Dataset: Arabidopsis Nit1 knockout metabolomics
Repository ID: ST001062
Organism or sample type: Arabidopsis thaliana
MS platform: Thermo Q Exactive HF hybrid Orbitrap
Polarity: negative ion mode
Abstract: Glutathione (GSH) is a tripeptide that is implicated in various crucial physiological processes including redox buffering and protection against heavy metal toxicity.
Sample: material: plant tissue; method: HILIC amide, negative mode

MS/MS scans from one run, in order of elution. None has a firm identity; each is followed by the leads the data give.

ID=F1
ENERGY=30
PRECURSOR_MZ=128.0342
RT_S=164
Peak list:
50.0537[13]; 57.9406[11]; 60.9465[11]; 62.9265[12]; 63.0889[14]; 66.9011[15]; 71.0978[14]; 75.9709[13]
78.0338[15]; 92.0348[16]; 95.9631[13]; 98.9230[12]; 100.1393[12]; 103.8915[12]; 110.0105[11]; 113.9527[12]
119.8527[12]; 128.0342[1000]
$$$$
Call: Ion formula C5H6NO3-; adduct and structure open. This scan alone may not settle the call.

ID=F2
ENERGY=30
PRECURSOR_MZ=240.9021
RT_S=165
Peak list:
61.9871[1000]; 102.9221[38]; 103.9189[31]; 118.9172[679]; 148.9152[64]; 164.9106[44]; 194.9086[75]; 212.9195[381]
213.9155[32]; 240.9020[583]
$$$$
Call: Reads as inorganic or metal-containing ion.

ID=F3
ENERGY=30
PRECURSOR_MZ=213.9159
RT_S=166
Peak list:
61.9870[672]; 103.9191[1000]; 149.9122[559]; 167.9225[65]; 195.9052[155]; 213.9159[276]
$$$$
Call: Reads as inorganic or metal-containing ion.

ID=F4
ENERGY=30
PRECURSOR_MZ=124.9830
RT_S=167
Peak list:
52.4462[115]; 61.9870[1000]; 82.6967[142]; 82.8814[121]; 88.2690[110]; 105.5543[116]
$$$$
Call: Reads as inorganic or metal-containing ion. This scan alone may not settle the call.

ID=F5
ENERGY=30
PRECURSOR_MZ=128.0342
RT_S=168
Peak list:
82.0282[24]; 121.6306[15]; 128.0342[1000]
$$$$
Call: Ion formula C5H6NO3-; adduct and structure open. This scan alone may not settle the call.

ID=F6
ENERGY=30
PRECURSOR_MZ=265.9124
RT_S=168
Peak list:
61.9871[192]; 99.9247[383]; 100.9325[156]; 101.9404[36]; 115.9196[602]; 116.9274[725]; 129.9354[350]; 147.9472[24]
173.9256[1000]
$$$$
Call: Reads as inorganic or metal-containing ion.

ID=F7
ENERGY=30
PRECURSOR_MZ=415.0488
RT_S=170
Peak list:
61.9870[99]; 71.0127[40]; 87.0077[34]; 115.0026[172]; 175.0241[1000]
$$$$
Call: Candidate ion formulas, none certain: C11H15N2O15-, score 0.10. Fragments with one fitting formula: 115.0026 C4H3O4-.

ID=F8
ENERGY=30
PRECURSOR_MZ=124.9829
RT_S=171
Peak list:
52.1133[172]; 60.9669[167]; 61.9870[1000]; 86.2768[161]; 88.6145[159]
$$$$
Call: Reads as inorganic or metal-containing ion. This scan alone may not settle the call.

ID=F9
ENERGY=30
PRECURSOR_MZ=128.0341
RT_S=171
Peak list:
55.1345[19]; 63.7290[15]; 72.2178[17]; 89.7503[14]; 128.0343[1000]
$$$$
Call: Ion formula probably C5H6NO3-. This scan alone may not settle the call.

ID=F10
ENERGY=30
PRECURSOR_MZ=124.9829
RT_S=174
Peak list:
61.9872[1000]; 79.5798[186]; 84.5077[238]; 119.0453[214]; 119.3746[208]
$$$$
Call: Reads as inorganic or metal-containing ion. This scan alone may not settle the call.

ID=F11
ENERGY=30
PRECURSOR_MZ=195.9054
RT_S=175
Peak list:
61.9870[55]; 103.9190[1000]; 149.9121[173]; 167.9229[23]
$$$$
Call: Reads as inorganic or metal-containing ion.

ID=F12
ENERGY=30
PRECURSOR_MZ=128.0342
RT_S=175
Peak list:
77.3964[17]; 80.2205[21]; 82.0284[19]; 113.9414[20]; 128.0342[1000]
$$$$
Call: Ion formula probably C5H6NO3-. This scan alone may not settle the call.

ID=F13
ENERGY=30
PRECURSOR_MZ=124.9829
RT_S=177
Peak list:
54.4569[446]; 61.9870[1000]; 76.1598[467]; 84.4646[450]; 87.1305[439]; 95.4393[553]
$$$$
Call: Reads as inorganic or metal-containing ion. This scan alone may not settle the call.

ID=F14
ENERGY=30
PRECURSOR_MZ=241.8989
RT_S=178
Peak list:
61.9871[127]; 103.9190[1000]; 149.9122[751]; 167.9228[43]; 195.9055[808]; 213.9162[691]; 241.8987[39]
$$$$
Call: Reads as inorganic or metal-containing ion.

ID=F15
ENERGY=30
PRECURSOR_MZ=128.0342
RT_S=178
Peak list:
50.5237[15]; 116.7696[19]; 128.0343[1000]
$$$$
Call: Ion formula probably C5H6NO3-. This scan alone may not settle the call.

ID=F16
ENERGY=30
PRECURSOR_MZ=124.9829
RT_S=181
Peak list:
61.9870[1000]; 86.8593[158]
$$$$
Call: Reads as inorganic or metal-containing ion. This scan alone may not settle the call.

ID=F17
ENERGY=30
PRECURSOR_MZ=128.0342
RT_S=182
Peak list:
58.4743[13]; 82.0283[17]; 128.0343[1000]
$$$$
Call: Ion formula C5H6NO3-; adduct and structure open. This scan alone may not settle the call.

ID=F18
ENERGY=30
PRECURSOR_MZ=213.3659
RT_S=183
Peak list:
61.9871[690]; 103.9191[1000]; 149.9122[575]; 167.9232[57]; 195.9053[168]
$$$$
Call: Reads as inorganic or metal-containing ion.

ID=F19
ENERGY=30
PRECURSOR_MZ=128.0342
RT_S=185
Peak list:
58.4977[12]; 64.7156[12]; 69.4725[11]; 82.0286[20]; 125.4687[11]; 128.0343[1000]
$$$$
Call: Ion formula C5H6NO3-; adduct and structure open. This scan alone may not settle the call.
